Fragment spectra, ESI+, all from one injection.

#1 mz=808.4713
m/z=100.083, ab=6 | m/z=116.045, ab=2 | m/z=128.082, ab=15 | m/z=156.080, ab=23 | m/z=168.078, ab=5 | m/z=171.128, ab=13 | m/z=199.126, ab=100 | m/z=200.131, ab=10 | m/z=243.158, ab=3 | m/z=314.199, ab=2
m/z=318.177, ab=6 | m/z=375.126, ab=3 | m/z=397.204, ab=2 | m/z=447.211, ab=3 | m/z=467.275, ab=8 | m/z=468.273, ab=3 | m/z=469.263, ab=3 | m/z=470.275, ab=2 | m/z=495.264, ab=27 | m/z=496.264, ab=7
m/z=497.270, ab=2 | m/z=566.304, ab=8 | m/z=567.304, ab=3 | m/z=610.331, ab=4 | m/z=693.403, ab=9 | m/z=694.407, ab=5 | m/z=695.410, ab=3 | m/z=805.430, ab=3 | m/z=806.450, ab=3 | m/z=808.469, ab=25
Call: Fragments with one fitting formula: 156.080 C11H10N+, 128.082 C5H10N3O+. RT = 3.7 min

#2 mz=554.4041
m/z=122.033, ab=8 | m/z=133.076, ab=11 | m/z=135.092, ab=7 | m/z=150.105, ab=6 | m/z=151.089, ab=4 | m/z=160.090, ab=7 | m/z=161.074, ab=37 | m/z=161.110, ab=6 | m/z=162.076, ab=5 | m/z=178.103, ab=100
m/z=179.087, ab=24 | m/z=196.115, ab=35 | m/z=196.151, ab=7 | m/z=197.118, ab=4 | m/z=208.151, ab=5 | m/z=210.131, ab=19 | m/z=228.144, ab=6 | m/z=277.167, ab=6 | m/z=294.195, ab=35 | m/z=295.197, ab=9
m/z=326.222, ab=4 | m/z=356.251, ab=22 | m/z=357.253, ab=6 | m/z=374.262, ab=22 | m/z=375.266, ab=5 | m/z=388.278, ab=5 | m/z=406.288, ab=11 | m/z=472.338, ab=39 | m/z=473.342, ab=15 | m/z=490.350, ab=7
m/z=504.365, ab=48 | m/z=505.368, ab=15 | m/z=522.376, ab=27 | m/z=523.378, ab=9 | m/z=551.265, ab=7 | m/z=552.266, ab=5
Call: Precursor loses CH4O to 522.376. Fragments with one fitting formula: 135.092 C8H11N2+, 133.076 C8H9N2+. RT = 3.5 min

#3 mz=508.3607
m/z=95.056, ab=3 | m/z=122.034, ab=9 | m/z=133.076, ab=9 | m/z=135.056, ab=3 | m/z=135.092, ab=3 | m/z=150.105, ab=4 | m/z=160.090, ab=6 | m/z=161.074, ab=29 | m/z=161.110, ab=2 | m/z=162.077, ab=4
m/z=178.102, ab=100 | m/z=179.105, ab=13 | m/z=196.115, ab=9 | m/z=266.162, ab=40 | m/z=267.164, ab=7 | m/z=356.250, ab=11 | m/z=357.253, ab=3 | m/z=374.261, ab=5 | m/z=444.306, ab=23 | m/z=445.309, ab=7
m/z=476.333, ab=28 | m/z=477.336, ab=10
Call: Precursor loses CH4O to 476.333. Fragments with one fitting formula: 133.076 C8H9N2+. RT = 3.3 min

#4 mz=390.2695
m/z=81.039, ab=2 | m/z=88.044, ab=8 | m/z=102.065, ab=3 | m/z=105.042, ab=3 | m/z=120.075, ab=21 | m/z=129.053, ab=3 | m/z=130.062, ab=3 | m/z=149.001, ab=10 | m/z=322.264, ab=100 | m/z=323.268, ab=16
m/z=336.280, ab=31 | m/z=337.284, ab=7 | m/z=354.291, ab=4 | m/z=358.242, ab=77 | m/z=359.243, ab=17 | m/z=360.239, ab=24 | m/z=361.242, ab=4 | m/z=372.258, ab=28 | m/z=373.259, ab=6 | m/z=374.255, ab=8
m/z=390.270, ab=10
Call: Precursor loses H2O to 372.258, CH4O to 358.242. RT = 3.5 min

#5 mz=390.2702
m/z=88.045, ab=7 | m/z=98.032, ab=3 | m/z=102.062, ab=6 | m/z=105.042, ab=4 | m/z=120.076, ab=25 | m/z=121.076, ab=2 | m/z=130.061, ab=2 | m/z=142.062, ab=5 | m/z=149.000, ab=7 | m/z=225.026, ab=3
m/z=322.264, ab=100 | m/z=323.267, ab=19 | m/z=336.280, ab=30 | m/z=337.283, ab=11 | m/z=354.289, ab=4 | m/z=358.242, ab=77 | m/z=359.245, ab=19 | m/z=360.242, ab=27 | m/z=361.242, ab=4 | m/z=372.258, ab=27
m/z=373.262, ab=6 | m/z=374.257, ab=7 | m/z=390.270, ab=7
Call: Precursor loses H2O to 372.258, CH4O to 358.242. RT = 3.5 min

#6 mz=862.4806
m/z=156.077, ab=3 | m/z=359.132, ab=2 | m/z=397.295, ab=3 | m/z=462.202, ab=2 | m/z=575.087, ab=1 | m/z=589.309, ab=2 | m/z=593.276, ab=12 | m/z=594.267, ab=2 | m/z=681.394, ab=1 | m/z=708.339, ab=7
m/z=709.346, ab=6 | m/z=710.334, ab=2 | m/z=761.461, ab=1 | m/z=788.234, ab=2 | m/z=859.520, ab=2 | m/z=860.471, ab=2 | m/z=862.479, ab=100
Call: Best ion formula, uncertain: C45H69N5NaO8S+. This scan alone may not settle the call. RT = 3.5 min.
Assigned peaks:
- 593.276: C30H42N4NaO5S+
- 708.339: C35H51N5NaO7S+ (loss of C10H18O)
- 709.346: C35H52N5NaO7S+•
- 862.479: C45H69N5NaO8S+ (precursor)

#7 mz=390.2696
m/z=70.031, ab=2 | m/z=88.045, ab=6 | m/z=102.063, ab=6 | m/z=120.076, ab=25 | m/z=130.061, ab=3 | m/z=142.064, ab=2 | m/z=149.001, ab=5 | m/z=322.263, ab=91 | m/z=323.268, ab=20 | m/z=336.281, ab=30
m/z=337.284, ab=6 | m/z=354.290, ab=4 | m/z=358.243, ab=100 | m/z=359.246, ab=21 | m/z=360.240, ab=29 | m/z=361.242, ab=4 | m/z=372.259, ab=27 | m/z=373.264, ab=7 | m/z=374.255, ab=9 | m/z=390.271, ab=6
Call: Precursor loses H2O to 372.259, CH4O to 358.243. RT = 3.4 min

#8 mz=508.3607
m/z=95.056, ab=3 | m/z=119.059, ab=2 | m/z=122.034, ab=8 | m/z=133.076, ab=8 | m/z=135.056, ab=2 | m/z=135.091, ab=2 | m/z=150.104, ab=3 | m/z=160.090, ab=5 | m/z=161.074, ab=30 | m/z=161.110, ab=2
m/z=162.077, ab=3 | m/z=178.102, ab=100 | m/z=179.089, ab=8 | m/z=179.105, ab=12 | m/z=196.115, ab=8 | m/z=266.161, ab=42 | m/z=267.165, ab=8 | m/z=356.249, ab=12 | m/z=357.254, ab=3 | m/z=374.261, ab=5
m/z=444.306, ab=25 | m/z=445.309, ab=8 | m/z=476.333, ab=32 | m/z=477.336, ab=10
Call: Precursor loses CH4O to 476.333. Fragments with one fitting formula: 133.076 C8H9N2+. RT = 3.2 min

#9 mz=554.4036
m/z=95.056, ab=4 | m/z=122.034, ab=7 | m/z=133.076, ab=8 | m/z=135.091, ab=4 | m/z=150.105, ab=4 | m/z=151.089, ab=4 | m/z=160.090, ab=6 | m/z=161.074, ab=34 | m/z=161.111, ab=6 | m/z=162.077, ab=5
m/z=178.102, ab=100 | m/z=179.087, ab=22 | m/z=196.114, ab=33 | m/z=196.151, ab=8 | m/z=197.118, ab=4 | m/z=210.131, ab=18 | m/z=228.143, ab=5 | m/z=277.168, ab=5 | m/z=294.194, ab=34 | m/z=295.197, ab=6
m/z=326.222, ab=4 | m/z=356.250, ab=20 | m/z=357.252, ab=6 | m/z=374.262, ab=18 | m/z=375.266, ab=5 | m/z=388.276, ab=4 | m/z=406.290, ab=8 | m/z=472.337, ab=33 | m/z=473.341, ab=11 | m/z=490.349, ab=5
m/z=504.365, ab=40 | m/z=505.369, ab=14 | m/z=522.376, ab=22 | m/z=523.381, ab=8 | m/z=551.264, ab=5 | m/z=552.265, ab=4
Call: Precursor loses CH4O to 522.376. Fragments with one fitting formula: 133.076 C8H9N2+. RT = 3.6 min

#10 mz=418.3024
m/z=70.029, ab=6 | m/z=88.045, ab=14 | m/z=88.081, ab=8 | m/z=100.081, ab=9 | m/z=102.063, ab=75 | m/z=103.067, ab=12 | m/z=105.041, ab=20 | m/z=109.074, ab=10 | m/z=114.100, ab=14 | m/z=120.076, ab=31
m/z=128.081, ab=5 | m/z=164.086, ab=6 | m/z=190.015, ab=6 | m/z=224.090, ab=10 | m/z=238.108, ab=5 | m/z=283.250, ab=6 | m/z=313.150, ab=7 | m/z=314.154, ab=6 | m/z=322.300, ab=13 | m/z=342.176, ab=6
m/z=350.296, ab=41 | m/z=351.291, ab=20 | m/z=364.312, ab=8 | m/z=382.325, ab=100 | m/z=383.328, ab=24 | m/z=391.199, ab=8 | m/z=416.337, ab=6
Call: Precursor loses HCl to 382.325. Fragments with one fitting formula: 70.029 C3H4NO+. RT = 3.6 min

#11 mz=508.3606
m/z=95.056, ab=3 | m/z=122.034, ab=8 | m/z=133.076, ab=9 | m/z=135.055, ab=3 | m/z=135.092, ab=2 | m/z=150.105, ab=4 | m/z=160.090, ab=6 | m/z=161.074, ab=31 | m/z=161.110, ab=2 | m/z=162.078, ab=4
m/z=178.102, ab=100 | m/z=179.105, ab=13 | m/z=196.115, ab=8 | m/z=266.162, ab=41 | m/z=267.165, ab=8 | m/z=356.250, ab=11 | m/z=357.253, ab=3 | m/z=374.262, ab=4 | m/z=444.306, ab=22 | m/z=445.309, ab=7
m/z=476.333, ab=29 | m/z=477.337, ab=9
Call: Precursor loses CH4O to 476.333. Fragments with one fitting formula: 133.076 C8H9N2+. RT = 3.3 min

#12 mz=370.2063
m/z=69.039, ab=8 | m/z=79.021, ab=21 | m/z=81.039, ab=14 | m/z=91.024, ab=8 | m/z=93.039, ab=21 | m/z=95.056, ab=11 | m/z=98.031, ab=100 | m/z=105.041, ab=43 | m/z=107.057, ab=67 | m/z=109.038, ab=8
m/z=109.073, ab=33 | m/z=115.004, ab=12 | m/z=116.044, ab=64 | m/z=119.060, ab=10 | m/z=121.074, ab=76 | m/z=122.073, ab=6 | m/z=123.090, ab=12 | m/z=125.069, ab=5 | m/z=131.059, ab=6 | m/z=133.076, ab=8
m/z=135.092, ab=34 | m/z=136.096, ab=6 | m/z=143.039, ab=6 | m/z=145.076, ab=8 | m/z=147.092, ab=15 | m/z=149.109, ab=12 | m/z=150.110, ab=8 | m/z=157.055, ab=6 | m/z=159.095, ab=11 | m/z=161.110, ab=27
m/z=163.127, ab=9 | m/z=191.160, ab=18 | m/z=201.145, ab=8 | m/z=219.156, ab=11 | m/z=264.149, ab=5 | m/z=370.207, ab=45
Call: Fragments with one fitting formula: 147.092 C9H11N2+, 145.076 C9H9N2+, 135.092 C8H11N2+, 133.076 C8H9N2+. RT = 3.0 min

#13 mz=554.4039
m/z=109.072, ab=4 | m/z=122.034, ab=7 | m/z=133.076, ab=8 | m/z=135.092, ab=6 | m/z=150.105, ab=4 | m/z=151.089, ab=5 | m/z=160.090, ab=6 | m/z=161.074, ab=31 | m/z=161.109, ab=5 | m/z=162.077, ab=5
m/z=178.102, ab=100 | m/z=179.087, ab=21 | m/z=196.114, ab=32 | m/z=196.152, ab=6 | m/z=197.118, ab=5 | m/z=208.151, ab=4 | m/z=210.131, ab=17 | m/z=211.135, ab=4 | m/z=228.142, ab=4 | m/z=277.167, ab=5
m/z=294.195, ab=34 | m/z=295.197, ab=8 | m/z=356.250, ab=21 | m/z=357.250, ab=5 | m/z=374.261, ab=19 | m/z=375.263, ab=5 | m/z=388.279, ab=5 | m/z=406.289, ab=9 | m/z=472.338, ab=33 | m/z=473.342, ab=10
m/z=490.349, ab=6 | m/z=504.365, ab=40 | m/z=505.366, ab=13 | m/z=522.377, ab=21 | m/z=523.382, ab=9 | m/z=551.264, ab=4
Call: Precursor loses CH4O to 522.377. Fragments with one fitting formula: 133.076 C8H9N2+. RT = 3.6 min

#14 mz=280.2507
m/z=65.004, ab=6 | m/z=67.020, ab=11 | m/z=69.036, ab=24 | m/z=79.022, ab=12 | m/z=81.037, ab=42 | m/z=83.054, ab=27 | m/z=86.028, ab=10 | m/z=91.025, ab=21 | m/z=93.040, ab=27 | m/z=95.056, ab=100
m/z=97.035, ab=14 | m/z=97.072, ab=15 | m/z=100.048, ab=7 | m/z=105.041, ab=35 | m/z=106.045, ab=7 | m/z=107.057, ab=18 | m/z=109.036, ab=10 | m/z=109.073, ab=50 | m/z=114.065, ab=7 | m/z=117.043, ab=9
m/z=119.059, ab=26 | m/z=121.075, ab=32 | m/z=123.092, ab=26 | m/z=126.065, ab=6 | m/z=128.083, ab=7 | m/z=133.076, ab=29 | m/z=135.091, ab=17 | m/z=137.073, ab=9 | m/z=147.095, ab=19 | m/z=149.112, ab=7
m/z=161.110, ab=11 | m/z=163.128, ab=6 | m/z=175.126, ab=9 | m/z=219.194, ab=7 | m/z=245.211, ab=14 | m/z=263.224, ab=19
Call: Precursor loses NH3 to 263.224. Fragments with one fitting formula: 135.091 C8H11N2+, 123.092 C7H11N2+. RT = 3.7 min

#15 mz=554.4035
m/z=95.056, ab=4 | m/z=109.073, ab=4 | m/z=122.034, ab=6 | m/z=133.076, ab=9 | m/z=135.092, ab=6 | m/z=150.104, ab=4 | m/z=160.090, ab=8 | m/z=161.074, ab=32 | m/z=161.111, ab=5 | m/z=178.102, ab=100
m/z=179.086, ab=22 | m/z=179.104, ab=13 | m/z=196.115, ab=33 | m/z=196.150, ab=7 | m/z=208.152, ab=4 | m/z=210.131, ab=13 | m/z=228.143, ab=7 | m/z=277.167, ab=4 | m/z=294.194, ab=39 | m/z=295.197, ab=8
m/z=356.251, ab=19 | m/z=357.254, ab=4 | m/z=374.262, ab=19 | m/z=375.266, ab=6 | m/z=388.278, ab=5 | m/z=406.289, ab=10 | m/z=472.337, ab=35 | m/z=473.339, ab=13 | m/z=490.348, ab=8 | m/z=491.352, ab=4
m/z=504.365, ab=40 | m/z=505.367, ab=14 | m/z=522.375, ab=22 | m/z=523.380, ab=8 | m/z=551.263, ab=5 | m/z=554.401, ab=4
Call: Fragments with one fitting formula: 135.092 C8H11N2+, 133.076 C8H9N2+. RT = 3.6 min

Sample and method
Organism or sample type: Moorena bouillonii
Instrument: impact HD
Setting: Guam
Latitude and longitude as deposited: 13.27 N, 144.66 E
Material: cyanobacterial biomass
Extract: dichloromethane-methanol (2:1)
Shrimp association: shrimp
Dataset: Moorena bouillonii extracts
Keywords: Cyanobacterium, Moorena bouillonii
